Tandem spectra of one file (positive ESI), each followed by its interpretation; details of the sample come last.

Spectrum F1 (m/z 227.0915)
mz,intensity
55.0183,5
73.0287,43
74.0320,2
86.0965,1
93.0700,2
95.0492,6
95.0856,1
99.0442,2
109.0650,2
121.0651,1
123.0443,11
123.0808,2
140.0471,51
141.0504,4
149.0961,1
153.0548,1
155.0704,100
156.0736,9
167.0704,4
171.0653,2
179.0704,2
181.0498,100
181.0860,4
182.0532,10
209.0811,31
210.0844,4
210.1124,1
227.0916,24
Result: [M+H]+ of C11H14O5, probably COc1cc(C(=O)CCO)cc(OC)c1O. Class: Organooxygen compounds. Estimated probability 0.73. Retention time: 2.4 min.
Ranked candidates for C11H14O5 [M+H]+: COc1cc(C(=O)CCO)cc(OC)c1O: 0.73; not listed: 0.27
Assigned peaks: 55.0183 = C3H3O+; 73.0287 = C3H5O2+; 95.0492 = C6H7O+; 123.0443 = C7H7O2+; 140.0471 = C7H8O3+•; 155.0704 = C8H11O3+; 167.0704 = C9H11O3+; 181.0498 = C9H9O4+; 209.0811 = C11H13O4+; 227.0916 = C11H15O5+ (precursor)

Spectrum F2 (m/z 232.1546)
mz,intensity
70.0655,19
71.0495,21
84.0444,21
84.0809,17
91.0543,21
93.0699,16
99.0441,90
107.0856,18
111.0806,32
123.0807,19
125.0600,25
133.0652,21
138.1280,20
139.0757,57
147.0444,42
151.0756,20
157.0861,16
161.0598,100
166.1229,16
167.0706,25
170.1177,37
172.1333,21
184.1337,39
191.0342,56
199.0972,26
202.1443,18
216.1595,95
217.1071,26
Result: Composition C11H22NO4+; not identified further. Estimated probability 1.00. Retention time: 2.3 min.
Assigned peaks: 71.0495 = C4H7O+; 91.0543 = C7H7+; 93.0699 = C7H9+; 99.0441 = C5H7O2+; 107.0856 = C8H11+; 111.0806 = C7H11O+; 123.0807 = C8H11O+; 125.0600 = C7H9O2+; 133.0652 = C9H9O+; 139.0757 = C8H11O2+; 151.0756 = C9H11O2+; 157.0861 = C8H13O3+; 166.1229 = C10H16NO+; 170.1177 = C9H16NO2+; 172.1333 = C9H18NO2+; 184.1337 = C10H18NO2+; 202.1443 = C10H20NO3+

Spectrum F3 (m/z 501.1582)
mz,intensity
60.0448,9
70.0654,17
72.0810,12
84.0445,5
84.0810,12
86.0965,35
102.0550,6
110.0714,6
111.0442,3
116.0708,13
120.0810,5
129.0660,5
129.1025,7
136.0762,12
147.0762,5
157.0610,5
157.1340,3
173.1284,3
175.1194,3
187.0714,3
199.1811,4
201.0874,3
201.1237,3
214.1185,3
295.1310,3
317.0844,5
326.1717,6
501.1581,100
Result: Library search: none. Formula: undetermined. Fragments with one fitting formula: 173.1284 C8H17N2O2+, 157.1340 C8H17N2O+, 157.0610 C6H9N2O3+, 147.0762 C5H11N2O3+, 136.0762 C8H10NO+, 129.1025 C6H13N2O+, 129.0660 C5H9N2O2+, 120.0810 C8H10N+, 116.0708 C5H10NO2+, 111.0442 C6H7O2+, 110.0714 C5H8N3+, 102.0550 C4H8NO2+, 86.0965 C5H12N+, 84.0810 C5H10N+, 84.0445 C4H6NO+, 72.0810 C4H10N+, 70.0654 C4H8N+, 60.0448 C2H6NO+. Possible markers: 136.0762 (tyrosine immonium), 110.0714 (histidine immonium), 86.0965 (leucine or isoleucine immonium). Retention time: 2.2 min.

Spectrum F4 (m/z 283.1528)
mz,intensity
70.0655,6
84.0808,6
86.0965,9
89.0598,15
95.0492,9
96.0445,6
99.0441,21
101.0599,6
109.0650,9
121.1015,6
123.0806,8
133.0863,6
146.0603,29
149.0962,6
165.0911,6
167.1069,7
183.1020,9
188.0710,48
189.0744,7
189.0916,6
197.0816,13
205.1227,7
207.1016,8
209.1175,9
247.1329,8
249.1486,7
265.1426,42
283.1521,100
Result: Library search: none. Formula: undetermined. Losses from the precursor: H2O to 265.1426, 2 H2O to 247.1329. Fragments with one fitting formula: 167.1069 C10H15O2+, 149.0962 C10H13O+, 133.0863 C6H13O3+, 123.0806 C8H11O+, 121.1015 C9H13+, 109.0650 C7H9O+, 101.0599 C5H9O2+, 99.0441 C5H7O2+, 96.0445 C5H6NO+, 95.0492 C6H7O+, 89.0598 C4H9O2+, 86.0965 C5H12N+, 84.0808 C5H10N+, 70.0655 C4H8N+. Possible markers: 89.0598 (polyethylene glycol unit), 86.0965 (leucine or isoleucine immonium). Retention time: 2.3 min.

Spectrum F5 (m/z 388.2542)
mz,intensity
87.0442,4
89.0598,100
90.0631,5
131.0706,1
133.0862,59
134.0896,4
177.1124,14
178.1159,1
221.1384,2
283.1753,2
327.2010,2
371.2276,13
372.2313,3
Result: [M+NH4]+ of C16H34O9, probably Octaethylene glycol, OCCOCCOCCOCCOCCOCCOCCOCCO. Class: Organooxygen compounds. Estimated probability 0.75. Retention time: 2.4 min.
Ranked candidates for C16H34O9 [M+NH4]+: Octaethylene glycol, OCCOCCOCCOCCOCCOCCOCCOCCO: 0.75; not listed: 0.25
Assigned peaks: 87.0442 = C4H7O2+; 89.0598 = C4H9O2+; 133.0862 = C6H13O3+; 177.1124 = C8H17O4+; 371.2276 = C16H35O9+

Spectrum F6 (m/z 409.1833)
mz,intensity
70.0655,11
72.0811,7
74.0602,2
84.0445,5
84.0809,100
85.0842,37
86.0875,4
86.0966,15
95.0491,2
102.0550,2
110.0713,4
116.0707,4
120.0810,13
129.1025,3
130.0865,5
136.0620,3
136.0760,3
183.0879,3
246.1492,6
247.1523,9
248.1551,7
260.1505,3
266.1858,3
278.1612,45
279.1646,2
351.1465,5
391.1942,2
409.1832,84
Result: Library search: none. Formula: undetermined. Fragments with one fitting formula: 130.0865 C6H12NO2+, 120.0810 C8H10N+, 86.0966 C5H12N+, 84.0809 C5H10N+, 72.0811 C4H10N+, 70.0655 C4H8N+. Possible markers: 84.0809 (lysine or pipecolate immonium). Retention time: 2.3 min.

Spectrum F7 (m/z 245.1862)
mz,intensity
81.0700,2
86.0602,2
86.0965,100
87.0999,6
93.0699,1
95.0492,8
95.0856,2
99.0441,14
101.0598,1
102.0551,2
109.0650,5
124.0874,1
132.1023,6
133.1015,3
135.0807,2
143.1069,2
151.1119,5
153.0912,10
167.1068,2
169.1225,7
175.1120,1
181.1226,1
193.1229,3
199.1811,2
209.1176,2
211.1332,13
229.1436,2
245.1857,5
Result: Tentatively Leucylleucine, CC(C)CC(N)C(=O)NC(CC(C)C)C(=O)O or a related isomer (C12H24N2O3, [M+H]+). Class: Carboxylic acids and derivatives. Estimated probability 0.63. Retention time: 2.3 min.
Ranked candidates for C12H24N2O3 [M+H]+: H-Leu-Ile-OH, CCC(C)C(NC(=O)C(N)CC(C)C)C(=O)O: 0.06; Leucylleucine, CC(C)CC(N)C(=O)NC(CC(C)C)C(=O)O: 0.05; not listed: 0.89
Assigned peaks: 86.0965 = C5H12N+; 95.0492 = C6H7O+; 99.0441 = C5H7O2+; 109.0650 = C7H9O+; 132.1023 = C6H14NO2+; 151.1119 = C10H15O+; 153.0912 = C9H13O2+; 169.1225 = C10H17O2+; 245.1857 = C12H25N2O3+ (precursor)

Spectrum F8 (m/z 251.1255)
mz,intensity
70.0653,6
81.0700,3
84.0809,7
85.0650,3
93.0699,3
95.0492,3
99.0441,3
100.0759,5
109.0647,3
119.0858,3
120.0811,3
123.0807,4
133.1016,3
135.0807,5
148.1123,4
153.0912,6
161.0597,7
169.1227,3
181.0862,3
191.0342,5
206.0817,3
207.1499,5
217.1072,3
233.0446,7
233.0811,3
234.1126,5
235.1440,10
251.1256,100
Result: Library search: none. Formula: undetermined. Fragments with one fitting formula: 169.1227 C10H17O2+, 153.0912 C9H13O2+, 148.1123 C10H14N+, 123.0807 C8H11O+, 120.0811 C8H10N+, 109.0647 C7H9O+, 100.0759 C5H10NO+, 99.0441 C5H7O2+, 95.0492 C6H7O+, 93.0699 C7H9+, 85.0650 C5H9O+, 84.0809 C5H10N+, 81.0700 C6H9+, 70.0653 C4H8N+. Possible markers: 120.0811 (phenylalanine immonium), 84.0809 (lysine or pipecolate immonium), 70.0653 (proline immonium). Retention time: 2.3 min.

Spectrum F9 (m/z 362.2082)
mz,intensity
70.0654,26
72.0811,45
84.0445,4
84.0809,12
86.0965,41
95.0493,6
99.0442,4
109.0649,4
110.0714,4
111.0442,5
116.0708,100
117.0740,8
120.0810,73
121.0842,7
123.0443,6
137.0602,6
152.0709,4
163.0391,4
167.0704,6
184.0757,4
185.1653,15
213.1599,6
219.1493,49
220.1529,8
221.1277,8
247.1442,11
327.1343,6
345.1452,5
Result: Tentatively Val-Phe-Pro, CC(C)C(N)C(=O)NC(Cc1ccccc1)C(=O)N1CCCC1C(=O)O or a related isomer (C19H27N3O4, [M+H]+). Class: Carboxylic acids and derivatives. Estimated probability 0.51. Retention time: 2.4 min.
Ranked candidates for C19H27N3O4 [M+H]+: Val-Phe-Pro, CC(C)C(N)C(=O)NC(Cc1ccccc1)C(=O)N1CCCC1C(=O)O: 0.43; not listed: 0.57
Assigned peaks: 70.0654 = C4H8N+; 72.0811 = C4H10N+; 84.0445 = C4H6NO+; 84.0809 = C5H10N+; 86.0965 = C5H12N+; 95.0493 = C6H7O+; 109.0649 = C7H9O+; 110.0714 = C5H8N3+; 111.0442 = C6H7O2+; 116.0708 = C5H10NO2+; 120.0810 = C8H10N+; 123.0443 = C7H7O2+; 137.0602 = C8H9O2+; 152.0709 = C8H10NO2+; 163.0391 = C9H7O3+; 167.0704 = C9H11O3+; 185.1653 = C10H21N2O+; 213.1599 = C11H21N2O2+; 219.1493 = C13H19N2O+; 247.1442 = C14H19N2O2+

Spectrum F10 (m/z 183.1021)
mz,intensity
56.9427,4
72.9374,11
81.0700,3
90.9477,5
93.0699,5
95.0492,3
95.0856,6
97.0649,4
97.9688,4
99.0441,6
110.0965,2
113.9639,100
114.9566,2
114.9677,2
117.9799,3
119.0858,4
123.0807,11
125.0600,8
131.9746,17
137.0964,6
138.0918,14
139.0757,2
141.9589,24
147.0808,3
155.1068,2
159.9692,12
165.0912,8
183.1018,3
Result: Composition C10H15O3+; not identified further. Possibly formed in the source. Some main peaks are unassigned, so the spectrum may be mixed. Retention time: 2.3 min.

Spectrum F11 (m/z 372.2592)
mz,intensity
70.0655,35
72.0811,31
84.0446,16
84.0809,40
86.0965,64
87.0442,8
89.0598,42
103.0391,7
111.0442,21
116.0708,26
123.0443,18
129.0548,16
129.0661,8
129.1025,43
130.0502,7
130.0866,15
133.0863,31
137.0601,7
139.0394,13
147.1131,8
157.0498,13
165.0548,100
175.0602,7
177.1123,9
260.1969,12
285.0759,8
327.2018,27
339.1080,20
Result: Best ion formula, uncertain: C16H38NO8+. A better scan would help confirm this. Estimated probability 0.84. Retention time: 2.2 min.
Assigned peaks: 87.0442 = C4H7O2+; 89.0598 = C4H9O2+; 103.0391 = C4H7O3+; 111.0442 = C6H7O2+; 123.0443 = C7H7O2+; 129.0548 = C6H9O3+; 133.0863 = C6H13O3+; 137.0601 = C8H9O2+; 139.0394 = C7H7O3+; 157.0498 = C7H9O4+; 165.0548 = C9H9O3+; 175.0602 = C7H11O5+; 177.1123 = C8H17O4+; 327.2018 = C14H31O8+

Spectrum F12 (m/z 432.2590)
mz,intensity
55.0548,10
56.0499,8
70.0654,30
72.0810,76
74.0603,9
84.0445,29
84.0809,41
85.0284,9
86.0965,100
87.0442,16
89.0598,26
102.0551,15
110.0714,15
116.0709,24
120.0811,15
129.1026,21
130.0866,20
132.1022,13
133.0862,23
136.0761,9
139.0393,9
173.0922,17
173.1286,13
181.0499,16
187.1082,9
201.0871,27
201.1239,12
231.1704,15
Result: Composition C21H38NO8+; not identified further. A better scan would help confirm this. Estimated probability 0.96. Retention time: 2.3 min.
Assigned peaks: 55.0548 = C4H7+; 85.0284 = C4H5O2+; 87.0442 = C4H7O2+; 89.0598 = C4H9O2+; 133.0862 = C6H13O3+; 139.0393 = C7H7O3+; 181.0499 = C9H9O4+

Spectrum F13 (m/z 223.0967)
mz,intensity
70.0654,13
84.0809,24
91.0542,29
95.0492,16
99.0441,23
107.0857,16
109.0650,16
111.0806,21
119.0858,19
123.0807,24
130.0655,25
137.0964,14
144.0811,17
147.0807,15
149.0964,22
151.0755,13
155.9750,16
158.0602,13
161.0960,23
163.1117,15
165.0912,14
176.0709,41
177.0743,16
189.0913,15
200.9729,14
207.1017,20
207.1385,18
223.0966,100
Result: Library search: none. Formula: undetermined. Losses from the precursor: C2H2O3 to 149.0964, C3H2O3 to 137.0964, C5H8O4 to 91.0542. Fragments with one fitting formula: 165.0912 C10H13O2+, 163.1117 C11H15O+, 161.0960 C11H13O+, 151.0755 C9H11O2+, 149.0964 C10H13O+, 144.0811 C10H10N+, 137.0964 C9H13O+, 130.0655 C9H8N+, 123.0807 C8H11O+, 119.0858 C9H11+, 111.0806 C7H11O+, 109.0650 C7H9O+, 107.0857 C8H11+, 99.0441 C5H7O2+, 95.0492 C6H7O+, 91.0542 C7H7+, 84.0809 C5H10N+, 70.0654 C4H8N+. Possible markers: 130.0655 (indole methylene), 91.0542 (benzyl or tropylium), 84.0809 (lysine or pipecolate immonium). Retention time: 2.3 min.

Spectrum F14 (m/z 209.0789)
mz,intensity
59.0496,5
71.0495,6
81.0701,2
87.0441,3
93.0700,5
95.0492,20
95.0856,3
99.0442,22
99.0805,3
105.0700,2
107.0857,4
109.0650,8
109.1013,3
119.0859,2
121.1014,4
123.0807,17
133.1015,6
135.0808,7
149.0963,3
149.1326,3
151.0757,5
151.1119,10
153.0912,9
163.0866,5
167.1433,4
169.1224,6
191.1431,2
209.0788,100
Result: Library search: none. Formula: undetermined. Fragments with one fitting formula: 153.0912 C9H13O2+, 123.0807 C8H11O+, 109.1013 C8H13+, 109.0650 C7H9O+, 107.0857 C8H11+, 99.0805 C6H11O+, 99.0442 C5H7O2+, 95.0856 C7H11+, 95.0492 C6H7O+, 93.0700 C7H9+, 87.0441 C4H7O2+, 81.0701 C6H9+, 71.0495 C4H7O+, 59.0496 C3H7O+. Retention time: 2.3 min.

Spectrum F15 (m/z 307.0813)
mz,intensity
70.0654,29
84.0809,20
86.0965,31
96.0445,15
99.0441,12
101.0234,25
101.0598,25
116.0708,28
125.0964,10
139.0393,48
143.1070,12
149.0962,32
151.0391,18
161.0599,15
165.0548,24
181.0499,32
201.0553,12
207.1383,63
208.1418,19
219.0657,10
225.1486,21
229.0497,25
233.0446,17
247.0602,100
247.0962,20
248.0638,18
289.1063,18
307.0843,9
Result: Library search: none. Formula: undetermined. Losses from the precursor: C2H4O2 to 247.0602. Fragments with one fitting formula: 149.0962 C10H13O+, 139.0393 C7H7O3+, 116.0708 C5H10NO2+, 101.0598 C5H9O2+, 101.0234 C4H5O3+, 99.0441 C5H7O2+, 96.0445 C5H6NO+, 86.0965 C5H12N+, 84.0809 C5H10N+, 70.0654 C4H8N+. Possible markers: 86.0965 (leucine or isoleucine immonium), 84.0809 (lysine or pipecolate immonium), 70.0654 (proline immonium). Retention time: 2.4 min.

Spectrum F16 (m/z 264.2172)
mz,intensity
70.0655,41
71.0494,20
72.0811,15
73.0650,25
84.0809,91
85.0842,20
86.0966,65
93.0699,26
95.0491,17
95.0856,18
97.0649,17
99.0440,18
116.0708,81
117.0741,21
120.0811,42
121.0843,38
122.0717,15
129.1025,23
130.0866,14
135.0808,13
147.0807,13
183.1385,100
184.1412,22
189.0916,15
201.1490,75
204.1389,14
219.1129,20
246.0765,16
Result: Best ion formula, uncertain: C13H30NO4+. Estimated probability 0.56. Retention time: 2.3 min.
Assigned peaks: 71.0494 = C4H7O+; 73.0650 = C4H9O+; 93.0699 = C7H9+; 95.0491 = C6H7O+; 95.0856 = C7H11+; 97.0649 = C6H9O+; 99.0440 = C5H7O2+; 135.0808 = C9H11O+; 183.1385 = C11H19O2+; 201.1490 = C11H21O3+

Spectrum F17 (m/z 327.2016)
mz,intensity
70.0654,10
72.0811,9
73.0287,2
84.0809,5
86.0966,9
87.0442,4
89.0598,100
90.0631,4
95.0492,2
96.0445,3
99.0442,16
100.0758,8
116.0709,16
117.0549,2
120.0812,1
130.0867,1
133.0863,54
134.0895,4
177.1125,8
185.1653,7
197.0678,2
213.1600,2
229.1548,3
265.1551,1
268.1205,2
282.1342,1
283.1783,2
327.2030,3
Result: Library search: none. Formula: undetermined. Fragments with one fitting formula: 133.0863 C6H13O3+, 116.0709 C5H10NO2+, 100.0758 C5H10NO+, 99.0442 C5H7O2+, 89.0598 C4H9O2+, 86.0966 C5H12N+, 84.0809 C5H10N+, 72.0811 C4H10N+, 70.0654 C4H8N+. Possible markers: 133.0863 (polyethylene glycol unit), 89.0598 (polyethylene glycol unit). Retention time: 2.2 min.

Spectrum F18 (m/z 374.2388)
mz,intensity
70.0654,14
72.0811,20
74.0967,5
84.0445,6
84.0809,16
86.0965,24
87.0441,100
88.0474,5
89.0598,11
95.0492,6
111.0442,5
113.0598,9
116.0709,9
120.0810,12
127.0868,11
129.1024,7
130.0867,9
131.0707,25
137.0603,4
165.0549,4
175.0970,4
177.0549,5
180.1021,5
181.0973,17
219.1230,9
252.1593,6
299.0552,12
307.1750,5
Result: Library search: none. Formula: undetermined. Fragments with one fitting formula: 131.0707 C6H11O3+, 130.0867 C6H12NO2+, 129.1024 C6H13N2O+, 127.0868 C6H11N2O+, 120.0810 C8H10N+, 116.0709 C5H10NO2+, 113.0598 C6H9O2+, 111.0442 C6H7O2+, 95.0492 C6H7O+, 89.0598 C4H9O2+, 87.0441 C4H7O2+, 86.0965 C5H12N+, 84.0809 C5H10N+, 84.0445 C4H6NO+, 72.0811 C4H10N+, 70.0654 C4H8N+. Possible markers: 86.0965 (leucine or isoleucine immonium), 84.0809 (lysine or pipecolate immonium). Retention time: 2.3 min.

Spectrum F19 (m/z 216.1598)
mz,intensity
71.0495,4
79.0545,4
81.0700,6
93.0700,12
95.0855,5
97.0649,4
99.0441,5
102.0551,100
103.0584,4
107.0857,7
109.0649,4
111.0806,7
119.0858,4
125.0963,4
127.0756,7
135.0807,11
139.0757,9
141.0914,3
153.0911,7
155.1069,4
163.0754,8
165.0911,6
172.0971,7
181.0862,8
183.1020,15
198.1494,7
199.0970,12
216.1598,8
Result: Likely formula C11H21NO3 ([M+H]+, ion C11H22NO3+). Estimated probability 0.74. Retention time: 2.3 min.
Assigned peaks: 81.0700 = C6H9+; 93.0700 = C7H9+; 95.0855 = C7H11+; 99.0441 = C5H7O2+; 102.0551 = C4H8NO2+; 107.0857 = C8H11+; 109.0649 = C7H9O+; 111.0806 = C7H11O+; 119.0858 = C9H11+; 127.0756 = C7H11O2+; 135.0807 = C9H11O+; 139.0757 = C8H11O2+; 153.0911 = C9H13O2+; 155.1069 = C9H15O2+; 172.0971 = C8H14NO3+; 198.1494 = C11H20NO2+; 216.1598 = C11H22NO3+ (precursor)

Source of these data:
Source: Homo sapiens
Instrument: Q Exactive
Study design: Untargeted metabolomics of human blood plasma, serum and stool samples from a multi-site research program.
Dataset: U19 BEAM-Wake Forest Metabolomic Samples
Keywords: Serum, Plasma, Fecal
Repository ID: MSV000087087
